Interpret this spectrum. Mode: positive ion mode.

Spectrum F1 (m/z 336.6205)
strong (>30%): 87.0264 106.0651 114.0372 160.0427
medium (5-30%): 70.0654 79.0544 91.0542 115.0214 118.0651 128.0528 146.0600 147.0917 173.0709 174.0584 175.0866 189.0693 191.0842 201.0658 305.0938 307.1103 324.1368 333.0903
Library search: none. No formula scored well. By mass alone: 118.0651 C8H8N+, 106.0651 C7H8N+, 91.0542 C7H7+, 79.0544 C6H7+, 70.0654 C4H8N+. tR 10.7 min.

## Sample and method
Sample origin: Ampelomyces
MS platform: Q Exactive
Preparation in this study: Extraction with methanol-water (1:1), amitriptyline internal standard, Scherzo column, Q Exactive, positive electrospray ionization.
Sample metadata: extract: methanol-water (1:1); method: Scherzo column, positive ESI, Q Exactive; material: fungal Filtrate
Dataset: Tomato Endophyte Positive Mode
